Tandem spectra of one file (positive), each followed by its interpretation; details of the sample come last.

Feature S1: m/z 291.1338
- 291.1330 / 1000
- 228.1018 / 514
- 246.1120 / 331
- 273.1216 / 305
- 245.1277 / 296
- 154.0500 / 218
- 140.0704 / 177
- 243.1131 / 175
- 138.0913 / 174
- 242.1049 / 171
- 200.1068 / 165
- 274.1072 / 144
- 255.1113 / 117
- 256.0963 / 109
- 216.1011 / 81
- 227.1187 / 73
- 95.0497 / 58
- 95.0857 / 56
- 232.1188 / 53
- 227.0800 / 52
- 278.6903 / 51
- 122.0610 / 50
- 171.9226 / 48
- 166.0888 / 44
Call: Losses from the precursor: NH3 to 274.1072, H2O + NH3 to 256.0963, CH3NO to 246.1120, CH2O2 + H2O to 227.1187. By mass alone: 154.0500 C7H8NO3+, 138.0913 C8H12NO+, 95.0857 C7H11+, 95.0497 C6H7O+. Formula: undetermined. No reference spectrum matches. Observed at 6.0 min.

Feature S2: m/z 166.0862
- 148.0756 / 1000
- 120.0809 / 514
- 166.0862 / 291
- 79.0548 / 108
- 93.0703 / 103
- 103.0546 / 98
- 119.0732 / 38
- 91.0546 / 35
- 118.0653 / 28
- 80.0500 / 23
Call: C9H12NO2+; most likely C9H11NO2 as [M+H]+. No structure assigned. Observed at 6.0 min.
Peak formulas, by exact mass: 166.0862: precursor; 148.0756: C9H10NO+; 120.0809: C8H10N+; 103.0546: C8H7+; 93.0703: C7H9+; 79.0548: C6H7+

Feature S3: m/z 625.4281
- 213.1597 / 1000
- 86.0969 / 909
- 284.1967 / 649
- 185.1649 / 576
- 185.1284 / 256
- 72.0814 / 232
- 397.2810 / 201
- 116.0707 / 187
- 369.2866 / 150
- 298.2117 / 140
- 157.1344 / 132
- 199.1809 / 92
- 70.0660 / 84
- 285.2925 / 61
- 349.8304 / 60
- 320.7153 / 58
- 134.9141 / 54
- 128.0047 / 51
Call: By mass alone: 157.1344 C8H17N2O+, 116.0707 C5H10NO2+, 86.0969 C5H12N+, 72.0814 C4H10N+. Often a marker: 86.0969 (leucine or isoleucine immonium); isomers are possible. Formula: undetermined. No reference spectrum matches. Observed at 6.0 min.

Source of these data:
Organism or sample type: Leptolyngbya boryana PCC 6306
Mass spectrometer: Q Exactive HF
Sample metadata: setting: shaking flask culture; extract: solid phase extraction; material: culture supernatant
Dataset: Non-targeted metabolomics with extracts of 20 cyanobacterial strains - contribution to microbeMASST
